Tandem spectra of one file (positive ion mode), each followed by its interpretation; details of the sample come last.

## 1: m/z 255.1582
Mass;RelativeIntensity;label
57.0702;12;C4H9+
91.0539;12;C7H7+
95.0854;12;C7H11+
109.1010;23;C8H13+
137.0978;10;
149.1323;14;C11H17+
151.1479;11;C11H19+
175.1480;14;C13H19+ loss of CH4O4
195.1379;100;C12H19O2+ loss of C2H4O2
196.1416;15;
203.1426;10;
213.9225;19;
221.1532;25;
255.1579;13;C14H23O4+ precursor
Interpretation: Likely formula C14H22O4 ([M+H]+, ion C14H23O4+). Estimated probability 0.84. Observed at 4.1 min.

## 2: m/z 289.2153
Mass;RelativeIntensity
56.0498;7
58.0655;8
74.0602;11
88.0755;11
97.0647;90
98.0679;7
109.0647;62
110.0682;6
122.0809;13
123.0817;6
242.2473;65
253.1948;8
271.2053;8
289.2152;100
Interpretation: By mass alone: 88.0755 C4H10NO+, 74.0602 C3H8NO+, 58.0655 C3H8N+, 56.0498 C3H6N+. No confident formula. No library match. Observed at 4.2 min.

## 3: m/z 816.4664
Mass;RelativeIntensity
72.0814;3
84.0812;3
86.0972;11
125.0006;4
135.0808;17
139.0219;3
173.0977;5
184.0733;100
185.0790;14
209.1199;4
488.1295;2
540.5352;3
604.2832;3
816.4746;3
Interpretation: By mass alone: 135.0808 C9H11O+, 86.0972 C5H12N+. No confident formula. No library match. Observed at 4.3 min.

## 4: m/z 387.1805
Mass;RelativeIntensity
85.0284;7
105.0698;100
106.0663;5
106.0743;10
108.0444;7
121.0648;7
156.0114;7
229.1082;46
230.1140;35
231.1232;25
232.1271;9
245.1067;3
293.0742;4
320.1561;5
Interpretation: By mass alone: 105.0698 C8H9+, 85.0284 C4H5O2+. No confident formula. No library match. Observed at 4.4 min.

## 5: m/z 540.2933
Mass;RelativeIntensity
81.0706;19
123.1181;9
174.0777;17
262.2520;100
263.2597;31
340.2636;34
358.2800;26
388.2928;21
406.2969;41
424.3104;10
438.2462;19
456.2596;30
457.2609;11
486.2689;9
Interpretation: By mass alone: 81.0706 C6H9+. No confident formula. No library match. Observed at 4.4 min.

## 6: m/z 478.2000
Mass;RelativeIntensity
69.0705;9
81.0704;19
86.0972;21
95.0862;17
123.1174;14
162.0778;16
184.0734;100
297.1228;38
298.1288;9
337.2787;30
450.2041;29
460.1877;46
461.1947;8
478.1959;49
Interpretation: Precursor loses H2O to 460.1877, CO to 450.2041. Tentative formulas, best first: C23H32N3O6S+ 0.68; C23H29FN3O7+ 0.11. The first would be C23H31N3O6S as [M+H]+. Assuming C23H32N3O6S+: fragment formulas: 460.1877 C23H30N3O5S+, 450.2041 C22H32N3O5S+, 297.1228 C17H17N2O3+, 123.1174 C9H15+, 95.0862 C7H11+, 86.0972 C5H12N+, 81.0704 C6H9+, 69.0705 C5H9+. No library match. Observed at 4.5 min.

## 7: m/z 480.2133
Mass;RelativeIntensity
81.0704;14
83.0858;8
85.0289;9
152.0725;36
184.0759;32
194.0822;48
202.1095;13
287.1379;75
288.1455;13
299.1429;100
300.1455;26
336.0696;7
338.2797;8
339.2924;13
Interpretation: By mass alone: 85.0289 C4H5O2+, 83.0858 C6H11+, 81.0704 C6H9+. No confident formula. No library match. Observed at 4.5 min.

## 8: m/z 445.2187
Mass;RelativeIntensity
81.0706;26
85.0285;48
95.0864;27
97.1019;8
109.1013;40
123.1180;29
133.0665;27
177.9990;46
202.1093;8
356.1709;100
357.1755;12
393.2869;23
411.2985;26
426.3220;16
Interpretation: By mass alone: 109.1013 C8H13+, 97.1019 C7H13+, 95.0864 C7H11+, 85.0285 C4H5O2+, 81.0706 C6H9+. No confident formula. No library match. Observed at 4.6 min.

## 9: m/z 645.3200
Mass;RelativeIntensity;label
59.8937;4;
81.0708;5;C6H9+
132.9445;5;
141.0055;4;
173.0371;5;
184.0746;15;
214.2557;8;
262.2551;6;
341.0668;5;C18H13O7+
451.2901;5;C22H43O9+
452.2881;6;
469.2925;100;C27H42NaO5+
470.2960;41;
511.3173;5;
Interpretation: Likely formula C33H50O11 ([M+Na]+, ion C33H50NaO11+). Likely class: Steroids and steroid derivatives. Estimated probability 0.88. Observed at 4.7 min.

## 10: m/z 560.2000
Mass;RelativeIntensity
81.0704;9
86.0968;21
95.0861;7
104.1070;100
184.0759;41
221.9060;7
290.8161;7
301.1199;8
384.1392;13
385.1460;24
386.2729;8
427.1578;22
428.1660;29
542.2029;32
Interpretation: By mass alone: 104.1070 C5H14NO+, 95.0861 C7H11+, 86.0968 C5H12N+, 81.0704 C6H9+. Possible markers: 104.1070 (choline). No confident formula. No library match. Observed at 4.8 min.

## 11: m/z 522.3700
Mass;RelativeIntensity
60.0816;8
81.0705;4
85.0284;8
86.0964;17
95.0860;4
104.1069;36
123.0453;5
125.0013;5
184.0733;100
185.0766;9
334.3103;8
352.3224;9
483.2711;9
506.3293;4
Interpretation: By mass alone: 104.1069 C5H14NO+, 86.0964 C5H12N+, 85.0284 C4H5O2+, 60.0816 C3H10N+. Possible markers: 104.1069 (choline). No confident formula. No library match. Observed at 4.9 min.

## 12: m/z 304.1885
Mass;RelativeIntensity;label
55.0549;5;C4H7+
57.0707;11;C4H9+
58.0658;9;C3H8N+
69.0707;9;C5H9+
72.0816;10;C4H10N+
81.0707;12;C6H9+
83.0856;41;C6H11+
91.0541;29;C7H7+
94.0658;5;C6H8N+
95.0863;10;C7H11+
121.1020;6;C9H13+
212.2373;18;
287.2048;8;
304.1896;100;C18H26NO3+ precursor
Interpretation: Best ion formula, uncertain: C18H26NO3+. A better scan would help confirm this. Estimated probability 0.68. Observed at 4.9 min.

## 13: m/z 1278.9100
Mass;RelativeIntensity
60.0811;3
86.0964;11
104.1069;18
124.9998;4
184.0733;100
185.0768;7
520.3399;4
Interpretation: By mass alone: 104.1069 C5H14NO+, 86.0964 C5H12N+. Possible markers: 104.1069 (choline). No confident formula. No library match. Observed at 5.0 min.

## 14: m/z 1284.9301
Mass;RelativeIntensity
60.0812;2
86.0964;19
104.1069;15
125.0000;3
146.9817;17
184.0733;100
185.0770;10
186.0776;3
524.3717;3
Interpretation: By mass alone: 104.1069 C5H14NO+, 86.0964 C5H12N+. Possible markers: 104.1069 (choline). No confident formula. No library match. Observed at 5.4 min.

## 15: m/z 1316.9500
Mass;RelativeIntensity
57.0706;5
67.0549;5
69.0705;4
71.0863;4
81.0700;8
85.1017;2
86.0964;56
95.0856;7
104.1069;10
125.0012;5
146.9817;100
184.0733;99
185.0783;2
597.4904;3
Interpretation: By mass alone: 104.1069 C5H14NO+, 95.0856 C7H11+, 86.0964 C5H12N+, 81.0700 C6H9+, 67.0549 C5H7+, 57.0706 C4H9+. No confident formula. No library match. Observed at 5.5 min.

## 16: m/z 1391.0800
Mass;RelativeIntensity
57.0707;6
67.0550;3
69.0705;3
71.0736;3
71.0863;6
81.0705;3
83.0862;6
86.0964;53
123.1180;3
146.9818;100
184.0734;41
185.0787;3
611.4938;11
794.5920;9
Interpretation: By mass alone: 86.0964 C5H12N+, 83.0862 C6H11+, 71.0863 C5H11+, 57.0707 C4H9+. No confident formula. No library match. Observed at 6.0 min.

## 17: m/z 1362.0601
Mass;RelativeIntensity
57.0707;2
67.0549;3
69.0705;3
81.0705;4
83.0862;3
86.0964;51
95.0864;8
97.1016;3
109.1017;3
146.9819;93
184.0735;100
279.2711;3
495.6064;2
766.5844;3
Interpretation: By mass alone: 95.0864 C7H11+, 86.0964 C5H12N+. No confident formula. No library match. Observed at 6.0 min.

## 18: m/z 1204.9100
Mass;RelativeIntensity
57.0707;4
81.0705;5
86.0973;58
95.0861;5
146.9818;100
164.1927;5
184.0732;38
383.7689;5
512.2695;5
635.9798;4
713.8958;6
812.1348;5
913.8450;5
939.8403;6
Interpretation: By mass alone: 95.0861 C7H11+, 86.0973 C5H12N+, 81.0705 C6H9+. No confident formula. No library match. Observed at 6.0 min.

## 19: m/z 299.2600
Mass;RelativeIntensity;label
57.0703;98;C4H9+
67.0549;24;C5H7+
69.0703;80;C5H9+
71.0858;100;C5H11+
81.0707;86;C6H9+
83.0856;88;C6H11+
95.0865;74;
97.1023;71;
109.1024;66;
111.1175;19;C8H15+
113.0605;24;C6H9O2+
133.1029;24;
155.1447;25;
258.2830;19;
Interpretation: Likely formula C18H34O3 ([M+H]+, ion C18H35O3+). Likely class: Fatty Acyls. Estimated probability 0.82. Observed at 6.1 min.
Structure candidates for C18H34O3 [M+H]+, most likely first: 9-Oxooctadecanoic acid, CCCCCCCCCC(=O)CCCCCCCC(=O)O 46% | 10-Oxooctadecanoic acid, CCCCCCCCC(=O)CCCCCCCCC(=O)O 5% | FA 18:1+1O, CCCCCCCCC1OC1CCCCCCCC(=O)O 4% | not listed 45%

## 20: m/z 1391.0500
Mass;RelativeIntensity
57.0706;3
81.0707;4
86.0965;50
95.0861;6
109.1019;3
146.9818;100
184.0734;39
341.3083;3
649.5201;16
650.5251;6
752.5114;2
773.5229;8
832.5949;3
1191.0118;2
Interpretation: By mass alone: 95.0861 C7H11+, 86.0965 C5H12N+. No confident formula. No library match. Observed at 6.1 min.

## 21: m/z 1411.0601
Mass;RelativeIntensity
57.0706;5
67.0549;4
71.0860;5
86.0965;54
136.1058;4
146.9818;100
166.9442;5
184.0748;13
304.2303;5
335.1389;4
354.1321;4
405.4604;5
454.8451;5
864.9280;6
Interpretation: By mass alone: 86.0965 C5H12N+, 71.0860 C5H11+. No confident formula. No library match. Observed at 6.2 min.

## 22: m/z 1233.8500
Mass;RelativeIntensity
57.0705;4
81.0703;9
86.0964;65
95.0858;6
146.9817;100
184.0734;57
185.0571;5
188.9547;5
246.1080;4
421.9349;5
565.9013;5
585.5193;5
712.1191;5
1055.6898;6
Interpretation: By mass alone: 95.0858 C7H11+, 86.0964 C5H12N+, 81.0703 C6H9+. No confident formula. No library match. Observed at 6.4 min.

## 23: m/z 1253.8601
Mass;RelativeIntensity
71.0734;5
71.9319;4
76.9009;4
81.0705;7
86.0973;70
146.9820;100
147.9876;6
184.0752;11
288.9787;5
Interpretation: Best ion formula, uncertain: C68H121N2O18+. Some main peaks are unassigned, so the spectrum may be mixed. Observed at 6.5 min.

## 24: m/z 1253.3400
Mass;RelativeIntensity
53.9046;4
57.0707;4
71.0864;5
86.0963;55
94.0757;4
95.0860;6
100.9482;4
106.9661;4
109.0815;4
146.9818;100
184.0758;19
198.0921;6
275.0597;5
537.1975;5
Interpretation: By mass alone: 95.0860 C7H11+, 86.0963 C5H12N+. No confident formula. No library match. Observed at 6.5 min.

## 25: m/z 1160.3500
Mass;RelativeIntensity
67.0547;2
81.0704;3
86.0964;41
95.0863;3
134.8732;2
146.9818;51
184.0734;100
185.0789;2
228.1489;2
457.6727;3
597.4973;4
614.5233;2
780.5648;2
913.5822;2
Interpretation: Reads as siloxane background ion. A better scan would help confirm this. Estimated probability 0.92. Observed at 6.9 min.

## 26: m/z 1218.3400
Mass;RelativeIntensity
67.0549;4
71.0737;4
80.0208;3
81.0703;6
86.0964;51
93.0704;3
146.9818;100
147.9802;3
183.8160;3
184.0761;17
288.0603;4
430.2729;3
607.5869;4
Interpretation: By mass alone: 86.0964 C5H12N+, 81.0703 C6H9+. No confident formula. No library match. Observed at 7.0 min.

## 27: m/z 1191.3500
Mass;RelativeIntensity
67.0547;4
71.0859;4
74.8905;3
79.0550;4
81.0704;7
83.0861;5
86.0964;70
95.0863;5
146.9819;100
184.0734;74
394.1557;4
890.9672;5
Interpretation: By mass alone: 95.0863 C7H11+, 86.0964 C5H12N+, 83.0861 C6H11+, 81.0704 C6H9+. No confident formula. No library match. Observed at 7.0 min.

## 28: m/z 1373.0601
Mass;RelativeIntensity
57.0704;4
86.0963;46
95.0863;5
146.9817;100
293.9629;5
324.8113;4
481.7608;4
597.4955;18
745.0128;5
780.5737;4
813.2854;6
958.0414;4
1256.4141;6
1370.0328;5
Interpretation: By mass alone: 95.0863 C7H11+, 86.0963 C5H12N+. Possible markers: 86.0963 (leucine or isoleucine immonium). No confident formula. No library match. Observed at 7.4 min.

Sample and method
Organism or sample type: Homo sapiens
MS platform: Q Exactive
Preparation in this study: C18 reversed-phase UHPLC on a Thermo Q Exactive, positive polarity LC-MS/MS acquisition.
Method: C18 RP-UHPLC, positive mode, Q Exactive
Material: blood plasma
Data set: ONR HumanStudy
